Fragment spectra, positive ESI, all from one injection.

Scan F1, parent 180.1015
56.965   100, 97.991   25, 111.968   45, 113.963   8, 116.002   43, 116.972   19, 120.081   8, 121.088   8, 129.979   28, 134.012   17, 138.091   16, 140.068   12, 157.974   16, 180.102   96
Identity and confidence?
Ion formula C10H14NO2+; adduct and structure open. This scan alone may not settle the call. Much of the strong signal is not assigned to this ion. Retention 5.1 min.

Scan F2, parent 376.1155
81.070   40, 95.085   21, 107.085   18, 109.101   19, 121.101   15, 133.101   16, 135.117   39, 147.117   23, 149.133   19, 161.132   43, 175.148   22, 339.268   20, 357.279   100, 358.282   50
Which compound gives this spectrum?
Best ion formula, uncertain: C20H19NNaO5+. Another ion of the same compound would help confirm this. Retention 5.1 min.

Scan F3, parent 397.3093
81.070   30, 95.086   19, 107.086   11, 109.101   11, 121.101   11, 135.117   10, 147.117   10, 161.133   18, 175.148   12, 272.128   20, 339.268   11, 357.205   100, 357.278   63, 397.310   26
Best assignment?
Ion formula C27H41O2+; adduct and structure open. Class: Steroids and steroid derivatives. Estimated probability 0.99. Retention 5.1 min.
Peaks:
- 397.310 = C27H41O2+ precursor
- 357.278 = C24H37O2+ (loss of C3H4)
- 339.268 = C24H35O+ (loss of C3H6O)
- 175.148 = C13H19+
- 161.133 = C12H17+
- 147.117 = C11H15+
- 135.117 = C10H15+
- 121.101 = C9H13+
- 109.101 = C8H13+
- 107.086 = C8H11+
- 95.086 = C7H11+
- 81.070 = C6H9+

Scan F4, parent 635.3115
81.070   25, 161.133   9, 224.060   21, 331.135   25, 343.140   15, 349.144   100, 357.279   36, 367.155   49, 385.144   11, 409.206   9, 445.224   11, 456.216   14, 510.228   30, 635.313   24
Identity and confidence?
By mass alone: 161.133 C12H17+, 81.070 C6H9+. No confident formula. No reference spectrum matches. Retention 5.1 min.

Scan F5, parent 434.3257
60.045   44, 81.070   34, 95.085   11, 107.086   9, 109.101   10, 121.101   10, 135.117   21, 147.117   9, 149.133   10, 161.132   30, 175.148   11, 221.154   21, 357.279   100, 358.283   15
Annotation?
Best ion formula, uncertain: C26H44NO4+. Estimated probability 0.53. Retention 5.1 min.
Possible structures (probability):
- CC(=O)OC1CCC2(C)C(=CCC3C2CCC2(C)C(C(C)CCC(=O)O)CCC32)C1 as [M+NH4]+ 10%
- CC(=O)NC1CC2CC(O)CCC2(C)C2CCC3(C)C(C(C)CCC(=O)O)CCC3C12 as [M+H]+ 4%
- other 86%
Peaks:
- 357.279 = C24H37O2+ (loss of C2H7NO2)
- 221.154 = C14H21O2+
- 175.148 = C13H19+
- 161.132 = C12H17+
- 149.133 = C11H17+
- 147.117 = C11H15+
- 135.117 = C10H15+
- 121.101 = C9H13+
- 109.101 = C8H13+
- 107.086 = C8H11+
- 95.085 = C7H11+
- 81.070 = C6H9+
- 60.045 = C2H6NO+

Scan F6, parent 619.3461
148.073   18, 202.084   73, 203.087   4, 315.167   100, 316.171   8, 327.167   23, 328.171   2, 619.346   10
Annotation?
Likely Stercobilinogen, CCC1C(=O)NC(Cc2[nH]c(Cc3[nH]c(CC4NC(=O)C(C)C4CC)c(C)c3CCC(=O)O)c(CCC(=O)O)c2C)C1C (C33H48N4O6, [M+Na]+). Estimated probability 0.77. Retention 5.1 min.
Possible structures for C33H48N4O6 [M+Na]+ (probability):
- Stercobilinogen, CCC1C(=O)NC(Cc2[nH]c(Cc3[nH]c(CC4NC(=O)C(C)C4CC)c(C)c3CCC(=O)O)c(CCC(=O)O)c2C)C1C 77%
- other 23%
Peaks:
- 619.346 = C33H48N4NaO6+ precursor
- 202.084 = C10H13NNaO2+
- 148.073 = C7H11NNaO+

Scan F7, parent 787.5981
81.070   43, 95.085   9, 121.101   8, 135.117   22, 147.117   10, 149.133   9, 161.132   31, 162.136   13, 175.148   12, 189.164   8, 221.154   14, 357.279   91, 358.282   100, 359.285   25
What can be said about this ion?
Ion formula C48H81O8+; adduct and structure open. The selected precursor is its M+2 isotope peak. Estimated probability 0.94. Retention 5.2 min.

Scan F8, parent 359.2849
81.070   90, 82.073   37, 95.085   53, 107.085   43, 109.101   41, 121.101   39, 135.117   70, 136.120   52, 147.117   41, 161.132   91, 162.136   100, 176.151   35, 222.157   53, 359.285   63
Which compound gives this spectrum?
By mass alone: 147.117 C11H15+, 135.117 C10H15+, 121.101 C9H13+, 109.101 C8H13+, 107.085 C8H11+, 95.085 C7H11+, 81.070 C6H9+. No confident formula. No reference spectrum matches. Retention 5.2 min.

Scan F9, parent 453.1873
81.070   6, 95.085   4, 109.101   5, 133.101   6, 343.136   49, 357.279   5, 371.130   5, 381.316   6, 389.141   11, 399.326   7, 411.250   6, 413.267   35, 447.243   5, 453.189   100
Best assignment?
By mass alone: 133.101 C10H13+, 109.101 C8H13+, 95.085 C7H11+, 81.070 C6H9+. No confident formula. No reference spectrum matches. Retention 5.2 min.

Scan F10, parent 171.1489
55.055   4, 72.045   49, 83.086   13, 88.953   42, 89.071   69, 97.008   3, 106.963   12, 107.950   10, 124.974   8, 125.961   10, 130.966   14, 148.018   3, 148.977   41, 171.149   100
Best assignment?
Ion formula C9H19N2O+; adduct and structure open. Retention 5.2 min.

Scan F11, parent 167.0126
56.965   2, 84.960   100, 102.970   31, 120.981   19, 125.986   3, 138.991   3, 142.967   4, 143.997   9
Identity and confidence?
Reads as inorganic or metal-containing ion. Estimated probability 0.80. Retention 5.2 min.

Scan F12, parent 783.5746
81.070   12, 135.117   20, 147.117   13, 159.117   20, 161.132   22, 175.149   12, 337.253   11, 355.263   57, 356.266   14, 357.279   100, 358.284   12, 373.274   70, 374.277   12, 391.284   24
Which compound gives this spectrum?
Best ion formula, uncertain: C48H79O8+. Estimated probability 0.59. Retention 5.2 min.
Possible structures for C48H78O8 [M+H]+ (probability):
- CC(CCC(=O)OC1CCC2(C)C(C1)CC(O)C1C2CC(O)C2(C)C(C(C)CCC(=O)O)CCC12)C1CCC2C3CCC4CC(O)CCC4(C)C3CC(O)C12C 29%
- CC(CCC(=O)O)C1CCC2C3C(O)CC4CC(OC(=O)CCC(C)C5CCC6C7C(O)CC8CC(O)CCC8(C)C7CC(O)C56C)CCC4(C)C3CCC12C 14%
- CC(CCC(=O)OC1CCC2(C)C(C1)CC(O)C1C2CC(O)C2(C)C(C(C)CCC(=O)O)CCC12)C1CCC2C3C(O)CC4CC(O)CCC4(C)C3CCC12C 4%
- other 53%
Peaks:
- 391.284 = C24H39O4+
- 373.274 = C24H37O3+
- 357.279 = C24H37O2+
- 355.263 = C24H35O2+
- 337.253 = C24H33O+
- 175.149 = C13H19+
- 161.132 = C12H17+
- 159.117 = C12H15+
- 147.117 = C11H15+
- 135.117 = C10H15+
- 81.070 = C6H9+

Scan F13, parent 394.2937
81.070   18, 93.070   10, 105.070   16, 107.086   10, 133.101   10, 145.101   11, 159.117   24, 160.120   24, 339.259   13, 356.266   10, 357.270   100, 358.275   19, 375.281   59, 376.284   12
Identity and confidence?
By mass alone: 159.117 C12H15+, 145.101 C11H13+, 133.101 C10H13+, 107.086 C8H11+, 105.070 C8H9+, 93.070 C7H9+, 81.070 C6H9+. No confident formula. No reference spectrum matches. Retention 5.3 min.

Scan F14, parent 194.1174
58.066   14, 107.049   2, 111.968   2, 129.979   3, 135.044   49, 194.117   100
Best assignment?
Tentatively (4-carboxyphenyl)methyl-trimethylazanium, C[N+](C)(C)Cc1ccc(C(=O)O)cc1 (C11H16NO2, [M]+). Estimated probability 0.58. Retention 5.3 min.
Possible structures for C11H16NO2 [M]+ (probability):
- (4-carboxyphenyl)methyl-trimethylazanium, C[N+](C)(C)Cc1ccc(C(=O)O)cc1 58%
- (3-carboxyphenyl)methyl-trimethylazanium, C[N+](C)(C)Cc1cccc(C(=O)O)c1 6%
- other 36%
Peaks:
- 194.117 = C11H16NO2+ precursor
- 135.044 = C8H7O2+ (loss of C3H9N)
- 107.049 = C7H7O+ (loss of C4H9NO)
- 58.066 = C3H8N+

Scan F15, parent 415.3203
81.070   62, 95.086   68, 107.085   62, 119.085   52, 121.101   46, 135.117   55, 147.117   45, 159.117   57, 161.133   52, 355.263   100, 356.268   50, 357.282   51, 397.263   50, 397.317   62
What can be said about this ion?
By mass alone: 161.133 C12H17+, 159.117 C12H15+, 147.117 C11H15+, 135.117 C10H15+, 121.101 C9H13+, 119.085 C9H11+, 107.085 C8H11+, 95.086 C7H11+, 81.070 C6H9+. No confident formula. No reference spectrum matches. Retention 5.3 min.

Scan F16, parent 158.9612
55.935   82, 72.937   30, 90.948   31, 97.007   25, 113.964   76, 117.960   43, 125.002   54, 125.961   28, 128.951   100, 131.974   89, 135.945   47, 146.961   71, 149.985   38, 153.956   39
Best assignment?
Reads as inorganic or metal-containing ion. Estimated probability 0.80. Retention 5.3 min.

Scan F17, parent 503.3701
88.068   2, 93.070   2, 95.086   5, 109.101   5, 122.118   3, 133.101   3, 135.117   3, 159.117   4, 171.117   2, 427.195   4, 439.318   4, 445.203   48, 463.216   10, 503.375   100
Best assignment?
By mass alone: 171.117 C13H15+, 159.117 C12H15+, 135.117 C10H15+, 133.101 C10H13+, 109.101 C8H13+, 95.086 C7H11+. No confident formula. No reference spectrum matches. Retention 5.3 min.

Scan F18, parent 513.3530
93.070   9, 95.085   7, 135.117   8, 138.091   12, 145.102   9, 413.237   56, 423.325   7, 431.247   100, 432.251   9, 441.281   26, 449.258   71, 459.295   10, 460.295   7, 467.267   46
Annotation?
By mass alone: 145.102 C11H13+, 138.091 C8H12NO+, 135.117 C10H15+, 95.085 C7H11+, 93.070 C7H9+. No confident formula. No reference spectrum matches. Retention 5.3 min.

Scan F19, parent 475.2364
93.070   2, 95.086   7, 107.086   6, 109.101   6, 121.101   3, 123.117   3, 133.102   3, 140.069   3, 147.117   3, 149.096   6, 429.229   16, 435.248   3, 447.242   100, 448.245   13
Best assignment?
Losses from the precursor: CO to 447.242. By mass alone: 109.101 C8H13+, 107.086 C8H11+, 95.086 C7H11+. No confident formula. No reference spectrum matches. Retention 5.3 min.

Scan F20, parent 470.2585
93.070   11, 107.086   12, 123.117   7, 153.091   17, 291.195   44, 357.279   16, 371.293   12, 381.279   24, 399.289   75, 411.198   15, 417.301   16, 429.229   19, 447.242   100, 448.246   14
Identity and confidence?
By mass alone: 123.117 C9H15+, 107.086 C8H11+, 93.070 C7H9+. No confident formula. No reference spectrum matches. Retention 5.3 min.

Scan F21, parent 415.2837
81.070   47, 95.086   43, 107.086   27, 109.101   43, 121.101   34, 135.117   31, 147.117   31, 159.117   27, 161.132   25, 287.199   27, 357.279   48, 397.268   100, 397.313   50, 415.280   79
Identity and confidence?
C24H40NaO4+; most likely C24H40O4 as [M+Na]+. No structure assigned. Class: Steroids and steroid derivatives. Estimated probability 0.85. Retention 5.3 min.
Possible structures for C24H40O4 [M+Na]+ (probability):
- Isodeoxycholic acid, CC(CCC(=O)O)C1CCC2C3C(O)CC4CCCCC4(C)C3CC(O)C12C 11%
- Deoxycholic acid, CC(CCC(=O)O)C1CCC2C3CCC4CC(O)CCC4(C)C3CC(O)C12C 7%
- 3alpha,7alpha,12alpha-Trihydroxy-5beta-cholan-24-al, CC(CCC=O)C1CCC2C3C(O)CC4CC(O)CCC4(C)C3CC(O)C12C 6%
- CC(CCC(=O)O)C1CCC2C3CCC4CC(O)CCC4(C)C3C(O)CC12C 5%
- Avideoxycholic acid, CC(CCC(=O)O)C1C(O)CC2C3CCC4CC(O)CCC4(C)C3CCC21C 5%
- other 66%
Peaks:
- 415.280 = C24H40NaO4+ precursor
- 357.279 = C24H37O2+ (loss of H3NaO2)
- 161.132 = C12H17+
- 159.117 = C12H15+
- 147.117 = C11H15+
- 135.117 = C10H15+
- 121.101 = C9H13+
- 109.101 = C8H13+
- 107.086 = C8H11+
- 95.086 = C7H11+
- 81.070 = C6H9+

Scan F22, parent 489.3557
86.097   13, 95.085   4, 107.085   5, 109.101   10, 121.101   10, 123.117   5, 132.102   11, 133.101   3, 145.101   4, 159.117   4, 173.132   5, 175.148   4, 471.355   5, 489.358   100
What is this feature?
By mass alone: 173.132 C13H17+, 159.117 C12H15+, 145.101 C11H13+, 133.101 C10H13+, 132.102 C6H14NO2+, 123.117 C9H15+, 121.101 C9H13+, 109.101 C8H13+, 107.085 C8H11+, 95.085 C7H11+, 86.097 C5H12N+. Commonly read as 86.097 (leucine or isoleucine immonium), though other structures fit. No confident formula. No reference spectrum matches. Retention 5.3 min.

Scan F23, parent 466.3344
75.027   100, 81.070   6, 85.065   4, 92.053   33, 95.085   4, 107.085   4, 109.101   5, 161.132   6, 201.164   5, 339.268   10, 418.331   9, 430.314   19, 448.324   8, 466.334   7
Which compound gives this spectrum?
Tentatively CSCCNC(=O)CCC(C)C1CCC2C3CCC4CC(O)CCC4(C)C3CC(O)C12C or a related isomer (C27H47NO3S, [M+H]+). Class: Steroids and steroid derivatives. Estimated probability 0.52. Retention 5.3 min.
Possible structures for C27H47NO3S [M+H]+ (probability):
- CSCCNC(=O)CCC(C)C1CCC2C3CCC4CC(O)CCC4(C)C3CC(O)C12C 27%
- CSCCNC(=O)CCC(C)C1CCC2C3C(O)CC4CC(O)CCC4(C)C3CCC12C 19%
- other 54%
Peaks:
- 466.334 = C27H48NO3S+ precursor
- 448.324 = C27H46NO2S+ (loss of H2O)
- 430.314 = C27H44NOS+ (loss of 2 H2O)
- 418.331 = C26H44NO3+ (loss of CH4S)
- 339.268 = C24H35O+
- 201.164 = C15H21+
- 161.132 = C12H17+
- 109.101 = C8H13+
- 107.085 = C8H11+
- 95.085 = C7H11+
- 92.053 = C3H10NS+
- 85.065 = C5H9O+
- 81.070 = C6H9+
- 75.027 = C3H7S+

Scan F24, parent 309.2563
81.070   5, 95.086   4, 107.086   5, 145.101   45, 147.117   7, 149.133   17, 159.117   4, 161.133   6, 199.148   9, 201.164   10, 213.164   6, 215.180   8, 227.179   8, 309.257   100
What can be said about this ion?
Best ion formula, uncertain: C23H33+. Another ion of the same compound would help confirm this. Estimated probability 0.84. Retention 5.4 min.
Peaks:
- 309.257 = C23H33+ precursor
- 227.179 = C17H23+ (loss of C6H10)
- 215.180 = C16H23+ (loss of C7H10)
- 213.164 = C16H21+ (loss of C7H12)
- 201.164 = C15H21+
- 199.148 = C15H19+
- 161.133 = C12H17+
- 159.117 = C12H15+
- 149.133 = C11H17+
- 147.117 = C11H15+
- 145.101 = C11H13+
- 107.086 = C8H11+
- 95.086 = C7H11+
- 81.070 = C6H9+

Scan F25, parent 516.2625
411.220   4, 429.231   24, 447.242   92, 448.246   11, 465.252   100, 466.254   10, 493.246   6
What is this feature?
Ranked ion formulas (unconfirmed): C25H42NO8S+ 0.72. Assuming C25H42NO8S+: main product ions: 447.242 C22H39O7S+, 429.231 C22H37O6S+. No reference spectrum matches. Retention 5.4 min.

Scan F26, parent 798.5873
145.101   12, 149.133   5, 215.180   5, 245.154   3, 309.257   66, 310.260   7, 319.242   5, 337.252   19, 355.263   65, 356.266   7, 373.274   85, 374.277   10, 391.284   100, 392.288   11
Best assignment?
Tentatively 12-Ketolithocholic acid, CC(CCC(=O)O)C1CCC2C3CCC4CC(O)CCC4(C)C3CC(=O)C12C (C24H38O4, [2M+NH4]+). Class: Steroids and steroid derivatives. Another ion of the same compound would help confirm this. Estimated probability 0.54. Retention 5.4 min.
Peaks:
- 391.284 = C24H39O4+
- 373.274 = C24H37O3+
- 355.263 = C24H35O2+
- 337.252 = C24H33O+
- 319.242 = C24H31+
- 309.257 = C23H33+
- 215.180 = C16H23+
- 149.133 = C11H17+
- 145.101 = C11H13+

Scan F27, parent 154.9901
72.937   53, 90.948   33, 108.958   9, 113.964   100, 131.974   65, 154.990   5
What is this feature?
Reads as inorganic or metal-containing ion. Estimated probability 0.80. Retention 5.4 min.

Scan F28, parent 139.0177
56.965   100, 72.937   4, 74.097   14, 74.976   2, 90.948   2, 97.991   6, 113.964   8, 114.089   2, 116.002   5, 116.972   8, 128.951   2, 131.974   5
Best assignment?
Reads as inorganic or metal-containing ion. Estimated probability 0.80. Retention 5.5 min.

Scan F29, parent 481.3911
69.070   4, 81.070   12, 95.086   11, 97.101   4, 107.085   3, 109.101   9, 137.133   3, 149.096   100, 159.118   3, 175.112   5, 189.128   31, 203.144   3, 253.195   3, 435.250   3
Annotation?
Best ion formula, uncertain: C29H53O5+. This scan alone may not settle the call. Estimated probability 0.66. Retention 5.5 min.
Peaks:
- 189.128 = C13H17O+
- 175.112 = C12H15O+
- 149.096 = C10H13O+
- 109.101 = C8H13+
- 95.086 = C7H11+
- 81.070 = C6H9+
- 69.070 = C5H9+

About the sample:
Species: Rattus norvegicus
Mass spectrometer: maXis
Preparation in this study: Fecal pellets (50 mg) extracted in 50% MeOH with bead homogenization, lyophilized and resuspended. Kinetex C18 UHPLC with a water/acetonitrile formic acid gradient, positive ESI, data-dependent MS/MS.
This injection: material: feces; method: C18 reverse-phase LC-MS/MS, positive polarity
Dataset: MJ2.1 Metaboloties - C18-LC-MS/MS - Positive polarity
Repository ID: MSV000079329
